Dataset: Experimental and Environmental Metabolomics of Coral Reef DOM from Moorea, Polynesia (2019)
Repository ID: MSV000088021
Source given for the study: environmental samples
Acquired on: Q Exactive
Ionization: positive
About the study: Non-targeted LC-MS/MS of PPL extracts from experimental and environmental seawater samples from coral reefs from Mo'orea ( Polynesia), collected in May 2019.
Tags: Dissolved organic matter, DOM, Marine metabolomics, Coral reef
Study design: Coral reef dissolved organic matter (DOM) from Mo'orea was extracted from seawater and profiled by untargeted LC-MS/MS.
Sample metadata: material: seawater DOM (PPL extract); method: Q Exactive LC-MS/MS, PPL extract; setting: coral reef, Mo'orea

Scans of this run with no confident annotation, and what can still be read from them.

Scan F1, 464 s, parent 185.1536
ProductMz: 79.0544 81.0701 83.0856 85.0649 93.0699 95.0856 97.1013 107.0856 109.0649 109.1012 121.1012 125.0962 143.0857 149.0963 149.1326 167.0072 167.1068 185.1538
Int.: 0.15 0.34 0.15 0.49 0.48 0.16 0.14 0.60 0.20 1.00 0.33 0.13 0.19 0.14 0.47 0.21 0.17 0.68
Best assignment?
Ion C11H21O2+, likely [M+H]+ of C11H20O2; structure open.
Peaks:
- 79.0544 C6H7+
- 81.0701 C6H9+
- 83.0856 C6H11+
- 85.0649 C5H9O+
- 93.0699 C7H9+ loss of C4H12O2
- 95.0856 C7H11+ loss of C4H10O2
- 97.1013 C7H13+ loss of C4H8O2
- 107.0856 C8H11+ loss of C3H10O2
- 109.1012 C8H13+ loss of C3H8O2
- 125.0962 C8H13O+ loss of C3H8O
- 149.1326 C11H17+ loss of 2 H2O
- 185.1538 precursor

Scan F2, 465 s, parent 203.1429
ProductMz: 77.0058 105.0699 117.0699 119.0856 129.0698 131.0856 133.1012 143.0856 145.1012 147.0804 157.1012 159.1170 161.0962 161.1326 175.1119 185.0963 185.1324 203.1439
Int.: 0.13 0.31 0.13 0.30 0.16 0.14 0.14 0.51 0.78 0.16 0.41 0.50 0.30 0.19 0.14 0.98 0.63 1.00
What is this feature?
Composition C14H19O+; not identified further.
Peaks:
- 105.0699 C8H9+ loss of C6H10O
- 117.0699 C9H9+ loss of C5H10O
- 119.0856 C9H11+ loss of C5H8O
- 129.0698 C10H9+ loss of C4H10O
- 131.0856 C10H11+ loss of C4H8O
- 133.1012 C10H13+ loss of C4H6O
- 143.0856 C11H11+ loss of C3H8O
- 145.1012 C11H13+ loss of C3H6O
- 147.0804 C10H11O+ loss of C4H8
- 157.1012 C12H13+ loss of C2H6O
- 159.1170 C12H15+ loss of C2H4O
- 161.0962 C11H13O+ loss of C3H6
- 161.1326 C12H17+ loss of C2H2O
- 175.1119 C12H15O+ loss of C2H4
- 185.1324 C14H17+ loss of H2O
- 203.1439 precursor

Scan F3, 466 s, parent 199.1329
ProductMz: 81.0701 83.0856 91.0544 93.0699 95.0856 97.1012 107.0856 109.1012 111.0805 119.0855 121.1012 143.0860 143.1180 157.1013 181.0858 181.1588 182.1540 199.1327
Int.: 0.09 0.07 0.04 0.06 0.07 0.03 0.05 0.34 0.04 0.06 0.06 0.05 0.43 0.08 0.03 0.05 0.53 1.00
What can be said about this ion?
Ion C11H19O3+, likely [M+H]+ of C11H18O3; structure open.

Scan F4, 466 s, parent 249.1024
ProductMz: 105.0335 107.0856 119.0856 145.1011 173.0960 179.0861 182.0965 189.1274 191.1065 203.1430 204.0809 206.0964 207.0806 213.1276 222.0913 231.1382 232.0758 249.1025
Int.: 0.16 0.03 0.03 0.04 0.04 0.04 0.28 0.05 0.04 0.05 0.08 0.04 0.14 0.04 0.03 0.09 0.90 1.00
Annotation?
Tentatively 2-cyano-3,3-diphenylprop-2-enamide, N#CC(C(N)=O)=C(c1ccccc1)c1ccccc1 or a related isomer (C16H12N2O, [M+H]+).
Ranked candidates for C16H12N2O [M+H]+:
- 2-cyano-3,3-diphenylprop-2-enamide, N#CC(C(N)=O)=C(c1ccccc1)c1ccccc1 27%
- other 73%
Peaks:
- 105.0335 C7H5O+
- 179.0861 C14H11+ loss of C2H2N2O
- 182.0965 C13H12N+ loss of C3HNO
- 204.0809 C15H10N+ loss of CH3NO
- 206.0964 C15H12N+ loss of HNCO
- 207.0806 C15H11O+ loss of CH2N2
- 232.0758 C16H10NO+ loss of NH3
- 249.1025 precursor

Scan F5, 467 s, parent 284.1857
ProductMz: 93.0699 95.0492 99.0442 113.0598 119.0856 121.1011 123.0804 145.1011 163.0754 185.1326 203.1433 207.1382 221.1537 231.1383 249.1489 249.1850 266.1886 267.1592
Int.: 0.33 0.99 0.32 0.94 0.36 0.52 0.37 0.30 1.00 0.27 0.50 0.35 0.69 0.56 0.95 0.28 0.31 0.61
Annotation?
Ion C15H26NO4+, likely [M+NH4]+ of C15H22O4; structure open.
Peaks:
- 93.0699 C7H9+
- 95.0492 C6H7O+
- 99.0442 C5H7O2+
- 113.0598 C6H9O2+
- 119.0856 C9H11+
- 123.0804 C8H11O+
- 145.1011 C11H13+
- 185.1326 C14H17+ loss of CH9NO4
- 203.1433 C14H19O+ loss of CH7NO3
- 207.1382 C13H19O2+ loss of C2H7NO2
- 221.1537 C14H21O2+ loss of CH5NO2
- 231.1383 C15H19O2+ loss of 2 H2O + NH3
- 249.1489 C15H21O3+ loss of H2O + NH3
- 267.1592 C15H23O4+ loss of NH3

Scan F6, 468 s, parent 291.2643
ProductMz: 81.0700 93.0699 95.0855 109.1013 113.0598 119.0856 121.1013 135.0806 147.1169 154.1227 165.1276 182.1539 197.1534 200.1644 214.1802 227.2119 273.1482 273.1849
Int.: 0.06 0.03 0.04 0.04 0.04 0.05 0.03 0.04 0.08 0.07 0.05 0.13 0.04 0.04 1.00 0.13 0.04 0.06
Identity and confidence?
Tentative formulas, best first: C15H35N2O3+, score 0.08. Fragments with one fitting formula: 81.0700 C6H9+.

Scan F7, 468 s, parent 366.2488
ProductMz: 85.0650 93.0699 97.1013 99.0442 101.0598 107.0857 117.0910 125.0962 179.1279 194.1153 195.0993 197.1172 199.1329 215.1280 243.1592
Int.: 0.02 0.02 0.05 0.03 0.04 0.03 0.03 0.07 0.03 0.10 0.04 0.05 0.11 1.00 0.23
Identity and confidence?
Tentative composition C17H36NO7+. A better scan would help confirm this. Some main peaks are unassigned, so the spectrum may be mixed.

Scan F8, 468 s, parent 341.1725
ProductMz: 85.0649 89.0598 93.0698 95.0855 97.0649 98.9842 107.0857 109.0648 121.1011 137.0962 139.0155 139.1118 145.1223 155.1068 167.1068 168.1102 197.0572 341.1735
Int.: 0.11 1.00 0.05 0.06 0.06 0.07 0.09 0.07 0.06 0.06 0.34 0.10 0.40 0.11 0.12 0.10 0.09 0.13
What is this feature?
Tentative composition C14H30O7P+.
Peaks:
- 85.0649 C5H9O+
- 89.0598 C4H9O2+
- 93.0698 C7H9+
- 95.0855 C7H11+
- 97.0649 C6H9O+
- 98.9842 H4O4P+
- 107.0857 C8H11+
- 109.0648 C7H9O+
- 137.0962 C9H13O+
- 139.0155 C3H8O4P+
- 139.1118 C9H15O+
- 145.1223 C8H17O2+
- 155.1068 C9H15O2+
- 167.1068 C10H15O2+
- 197.0572 C6H14O5P+
- 341.1735 precursor

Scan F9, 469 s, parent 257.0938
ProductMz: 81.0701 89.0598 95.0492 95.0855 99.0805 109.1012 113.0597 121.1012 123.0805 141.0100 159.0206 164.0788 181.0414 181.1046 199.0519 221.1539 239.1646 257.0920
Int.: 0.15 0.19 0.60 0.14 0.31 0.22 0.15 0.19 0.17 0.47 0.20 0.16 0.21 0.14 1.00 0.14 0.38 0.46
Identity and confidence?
Tentative formulas, best first: C12H18O4P+, score 0.33. Fragments with one fitting formula: 123.0805 C8H11O+, 113.0597 C6H9O2+, 109.1012 C8H13+, 99.0805 C6H11O+, 95.0855 C7H11+, 95.0492 C6H7O+, 89.0598 C4H9O2+, 81.0701 C6H9+. Possible markers: 89.0598 (polyethylene glycol unit).

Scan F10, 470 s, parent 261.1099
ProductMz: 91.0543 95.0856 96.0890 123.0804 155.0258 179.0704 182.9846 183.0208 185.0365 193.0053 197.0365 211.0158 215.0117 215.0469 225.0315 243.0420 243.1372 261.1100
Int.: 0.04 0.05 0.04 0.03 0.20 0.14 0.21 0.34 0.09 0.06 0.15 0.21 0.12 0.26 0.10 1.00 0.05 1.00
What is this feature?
Composition C13H18NaO4+; not identified further. A better scan would help confirm this. Some main peaks are unassigned, so the spectrum may be mixed.

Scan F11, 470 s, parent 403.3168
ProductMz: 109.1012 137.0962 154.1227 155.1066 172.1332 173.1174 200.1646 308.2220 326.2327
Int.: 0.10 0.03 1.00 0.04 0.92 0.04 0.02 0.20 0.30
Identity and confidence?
Tentative composition C21H43N2O5+. Another ion of the same compound would help confirm this.
Peaks:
- 109.1012 C8H13+
- 154.1227 C9H16NO+
- 172.1332 C9H18NO2+
- 173.1174 C9H17O3+
- 308.2220 C18H30NO3+ loss of C3H13NO2
- 326.2327 C18H32NO4+ loss of C3H11NO

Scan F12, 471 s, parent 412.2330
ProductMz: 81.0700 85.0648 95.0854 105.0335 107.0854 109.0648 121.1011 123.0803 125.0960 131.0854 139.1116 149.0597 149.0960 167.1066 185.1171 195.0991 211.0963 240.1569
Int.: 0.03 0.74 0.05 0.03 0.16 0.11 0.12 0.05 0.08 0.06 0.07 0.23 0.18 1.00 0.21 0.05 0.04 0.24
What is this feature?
Ion C21H34NO7+, likely [M+NH4]+ of C21H30O7; structure open.
Peaks:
- 85.0648 C5H9O+
- 95.0854 C7H11+
- 107.0854 C8H11+
- 109.0648 C7H9O+
- 123.0803 C8H11O+
- 125.0960 C8H13O+
- 131.0854 C10H11+
- 139.1116 C9H15O+
- 149.0597 C9H9O2+
- 149.0960 C10H13O+
- 167.1066 C10H15O2+
- 185.1171 C10H17O3+
- 211.0963 C11H15O4+

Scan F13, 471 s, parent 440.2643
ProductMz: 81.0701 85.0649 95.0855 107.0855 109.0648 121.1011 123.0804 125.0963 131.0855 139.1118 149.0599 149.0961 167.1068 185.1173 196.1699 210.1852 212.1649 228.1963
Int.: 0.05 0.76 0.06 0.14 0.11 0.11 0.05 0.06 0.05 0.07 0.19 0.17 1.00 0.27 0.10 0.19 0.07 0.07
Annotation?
Ion C23H38NO7+, likely [M+NH4]+ of C23H34O7; structure open.
Peaks:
- 81.0701 C6H9+
- 85.0649 C5H9O+
- 95.0855 C7H11+
- 107.0855 C8H11+
- 109.0648 C7H9O+
- 123.0804 C8H11O+
- 125.0963 C8H13O+
- 131.0855 C10H11+
- 139.1118 C9H15O+
- 149.0599 C9H9O2+
- 149.0961 C10H13O+
- 167.1068 C10H15O2+
- 185.1173 C10H17O3+
- 196.1699 C12H22NO+
- 210.1852 C13H24NO+
- 212.1649 C12H22NO2+
- 228.1963 C13H26NO2+

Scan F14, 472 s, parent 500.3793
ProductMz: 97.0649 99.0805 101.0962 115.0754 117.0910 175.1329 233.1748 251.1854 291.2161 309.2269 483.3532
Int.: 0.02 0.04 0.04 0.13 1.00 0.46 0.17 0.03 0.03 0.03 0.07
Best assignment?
Likely PPG (8), CC(O)COC(C)COC(C)COC(C)COC(C)COC(C)COC(C)COC(C)CO (C24H50O9, [M+NH4]+). Class: Organooxygen compounds.
Ranked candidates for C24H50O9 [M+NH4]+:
- PPG (8), CC(O)COC(C)COC(C)COC(C)COC(C)COC(C)COC(C)COC(C)CO 77%
- OCCCOCCCOCCCOCCCOCCCOCCCOCCCOCCCO 5%
- CC(O)COC(C)COC(C)COC(C)COCC(C)OCC(C)OCC(C)OCC(C)O 4%
- other 14%
Peaks:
- 99.0805 C6H11O+
- 115.0754 C6H11O2+
- 117.0910 C6H13O2+
- 175.1329 C9H19O3+
- 233.1748 C12H25O4+
- 483.3532 C24H51O9+ loss of NH3

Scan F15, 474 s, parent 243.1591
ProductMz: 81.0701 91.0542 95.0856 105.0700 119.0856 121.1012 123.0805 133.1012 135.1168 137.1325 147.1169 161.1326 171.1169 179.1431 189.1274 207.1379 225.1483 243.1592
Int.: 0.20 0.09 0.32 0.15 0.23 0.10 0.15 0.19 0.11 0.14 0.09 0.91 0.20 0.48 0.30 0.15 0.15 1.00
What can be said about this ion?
A weak lead: FA 13:2;O2, C13H22O4, [M+H]+.
Peaks:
- 81.0701 C6H9+
- 91.0542 C7H7+
- 95.0856 C7H11+
- 105.0700 C8H9+
- 119.0856 C9H11+
- 123.0805 C8H11O+
- 133.1012 C10H13+
- 135.1168 C10H15+
- 137.1325 C10H17+
- 147.1169 C11H15+ loss of C2H8O4
- 161.1326 C12H17+ loss of CH6O4
- 171.1169 C13H15+ loss of H8O4
- 179.1431 C12H19O+ loss of CH2O2 + H2O
- 189.1274 C13H17O+ loss of 3 H2O
- 207.1379 C13H19O2+ loss of 2 H2O
- 225.1483 C13H21O3+ loss of H2O
- 243.1592 precursor

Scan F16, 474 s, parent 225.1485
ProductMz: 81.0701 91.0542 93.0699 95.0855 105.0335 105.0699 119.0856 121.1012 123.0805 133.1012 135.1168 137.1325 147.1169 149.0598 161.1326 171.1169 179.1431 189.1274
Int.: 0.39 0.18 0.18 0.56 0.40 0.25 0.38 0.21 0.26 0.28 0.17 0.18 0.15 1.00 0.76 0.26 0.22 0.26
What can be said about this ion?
Composition C13H21O3+; not identified further.
Peaks:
- 81.0701 C6H9+
- 91.0542 C7H7+
- 93.0699 C7H9+
- 95.0855 C7H11+
- 105.0335 C7H5O+
- 105.0699 C8H9+
- 119.0856 C9H11+
- 123.0805 C8H11O+
- 133.1012 C10H13+ loss of C3H8O3
- 135.1168 C10H15+ loss of C3H6O3
- 137.1325 C10H17+ loss of C3H4O3
- 147.1169 C11H15+ loss of C2H6O3
- 161.1326 C12H17+ loss of CH2O2 + H2O
- 171.1169 C13H15+ loss of 3 H2O
- 179.1431 C12H19O+ loss of CH2O2
- 189.1274 C13H17O+ loss of 2 H2O

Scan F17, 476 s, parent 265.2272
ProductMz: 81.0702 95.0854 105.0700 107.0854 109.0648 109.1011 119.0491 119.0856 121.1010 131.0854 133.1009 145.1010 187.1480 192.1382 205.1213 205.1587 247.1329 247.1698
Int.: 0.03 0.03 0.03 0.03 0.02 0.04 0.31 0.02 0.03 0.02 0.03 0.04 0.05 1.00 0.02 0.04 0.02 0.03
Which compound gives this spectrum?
Tentative composition C16H29N2O+. This spectrum alone may not be enough to confirm it.
Peaks:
- 119.0491 C8H7O+
- 145.1010 C11H13+
- 187.1480 C14H19+ loss of C2H10N2O
- 192.1382 C12H18NO+ loss of C4H11N

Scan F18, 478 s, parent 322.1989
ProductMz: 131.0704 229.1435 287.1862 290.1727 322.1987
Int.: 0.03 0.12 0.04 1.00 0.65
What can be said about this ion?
Tentative composition C16H29NNaO4+.
Peaks:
- 229.1435 C12H21O4+ loss of C4H8NNa
- 290.1727 C15H25NNaO3+ loss of CH4O
- 322.1987 precursor

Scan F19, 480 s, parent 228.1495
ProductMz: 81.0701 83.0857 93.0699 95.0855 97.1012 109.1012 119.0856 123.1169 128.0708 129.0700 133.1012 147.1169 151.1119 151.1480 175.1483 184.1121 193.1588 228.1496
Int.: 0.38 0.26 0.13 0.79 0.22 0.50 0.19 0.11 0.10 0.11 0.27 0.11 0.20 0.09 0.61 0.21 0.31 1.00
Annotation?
Tentative composition C14H18N3+.
Peaks:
- 81.0701 C6H9+
- 83.0857 C6H11+
- 93.0699 C7H9+
- 95.0855 C7H11+
- 97.1012 C7H13+
- 109.1012 C8H13+
- 119.0856 C9H11+
- 123.1169 C9H15+
- 129.0700 C10H9+ loss of C4H9N3
- 133.1012 C10H13+ loss of C4H5N3
- 147.1169 C11H15+ loss of C3H3N3
- 184.1121 C13H14N+ loss of CH4N2
- 228.1496 precursor

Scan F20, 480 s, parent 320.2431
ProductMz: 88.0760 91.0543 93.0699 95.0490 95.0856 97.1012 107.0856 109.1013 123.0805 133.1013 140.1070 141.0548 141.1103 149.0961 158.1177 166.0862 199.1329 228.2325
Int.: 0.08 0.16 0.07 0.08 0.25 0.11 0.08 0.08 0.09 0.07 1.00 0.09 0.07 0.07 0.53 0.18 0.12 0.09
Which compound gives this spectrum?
Tentative composition C16H34NO5+. Another ion of the same compound would help confirm this.
Peaks:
- 88.0760 C4H10NO+
- 91.0543 C7H7+
- 93.0699 C7H9+
- 95.0490 C6H7O+
- 95.0856 C7H11+
- 97.1012 C7H13+
- 107.0856 C8H11+
- 109.1013 C8H13+
- 123.0805 C8H11O+
- 133.1013 C10H13+
- 140.1070 C8H14NO+
- 141.0548 C7H9O3+
- 149.0961 C10H13O+
- 158.1177 C8H16NO2+
- 166.0862 C9H12NO2+
- 228.2325 C14H30NO+ loss of C2H4O4

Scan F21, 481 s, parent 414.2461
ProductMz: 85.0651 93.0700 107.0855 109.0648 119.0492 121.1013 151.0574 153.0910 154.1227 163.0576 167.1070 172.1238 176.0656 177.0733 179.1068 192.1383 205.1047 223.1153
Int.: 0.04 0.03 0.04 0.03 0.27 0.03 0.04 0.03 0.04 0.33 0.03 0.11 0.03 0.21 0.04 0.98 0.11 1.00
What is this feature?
Tentative formulas, best first: C25H36NO2S+, score 0.85. Under C25H36NO2S+: main product ions: 223.1153 C13H19OS+, 205.1047 C13H17S+, 192.1383 C12H18NO+, 177.0733 C11H13S+, 163.0576 C10H11S+, 151.0574 C9H11S+, 119.0492 C8H7O+.

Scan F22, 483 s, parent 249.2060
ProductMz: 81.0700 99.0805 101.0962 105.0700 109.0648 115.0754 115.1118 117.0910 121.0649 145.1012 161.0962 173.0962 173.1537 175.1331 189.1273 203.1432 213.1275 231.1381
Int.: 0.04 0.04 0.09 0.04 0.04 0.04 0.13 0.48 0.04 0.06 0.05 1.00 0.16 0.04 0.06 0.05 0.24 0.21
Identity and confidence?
Ion C13H29O4+, likely [M+H]+ of C13H28O4; structure open. Some main peaks are unassigned, so the spectrum may be mixed.

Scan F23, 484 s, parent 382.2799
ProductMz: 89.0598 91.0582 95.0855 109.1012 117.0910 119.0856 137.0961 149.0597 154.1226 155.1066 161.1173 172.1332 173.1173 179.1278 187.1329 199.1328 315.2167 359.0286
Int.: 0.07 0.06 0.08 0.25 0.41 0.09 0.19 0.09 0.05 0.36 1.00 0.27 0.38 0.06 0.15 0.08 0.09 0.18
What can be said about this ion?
Tentative composition C18H40NO7+.
Peaks:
- 89.0598 C4H9O2+
- 95.0855 C7H11+
- 109.1012 C8H13+
- 117.0910 C6H13O2+
- 119.0856 C9H11+
- 137.0961 C9H13O+
- 149.0597 C9H9O2+
- 154.1226 C9H16NO+
- 155.1066 C9H15O2+
- 161.1173 C8H17O3+
- 172.1332 C9H18NO2+
- 173.1173 C9H17O3+
- 179.1278 C8H19O4+
- 187.1329 C10H19O3+
- 199.1328 C11H19O3+
- 315.2167 C17H31O5+ loss of CH9NO2

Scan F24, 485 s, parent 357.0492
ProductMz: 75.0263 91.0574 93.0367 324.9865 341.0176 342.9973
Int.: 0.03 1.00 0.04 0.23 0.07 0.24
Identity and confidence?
Tentative formulas, best first: C15H18ClN2O2S2+, score 0.75. Top candidate: [M+H]+ of C15H17ClN2O2S2. Under C15H18ClN2O2S2+: fragments: 341.0176 C14H14ClN2O2S2+, 91.0574 C4H11S+.

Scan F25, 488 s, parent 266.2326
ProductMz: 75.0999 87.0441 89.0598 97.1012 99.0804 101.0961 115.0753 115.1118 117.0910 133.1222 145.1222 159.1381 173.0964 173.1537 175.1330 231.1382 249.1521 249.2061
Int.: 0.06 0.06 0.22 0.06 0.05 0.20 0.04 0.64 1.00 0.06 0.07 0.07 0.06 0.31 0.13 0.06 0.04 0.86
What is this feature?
Tentatively Tri(propylene glycol) butyl ether, CCCCOCC(C)OCC(C)OCC(C)O or a related isomer (C13H28O4, [M+NH4]+). Class: Organooxygen compounds.
Peaks:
- 87.0441 C4H7O2+
- 89.0598 C4H9O2+
- 97.1012 C7H13+
- 99.0804 C6H11O+
- 101.0961 C6H13O+
- 115.0753 C6H11O2+
- 115.1118 C7H15O+
- 117.0910 C6H13O2+
- 133.1222 C7H17O2+
- 145.1222 C8H17O2+
- 173.1537 C10H21O2+ loss of C3H11NO2
- 249.2061 C13H29O4+ loss of NH3
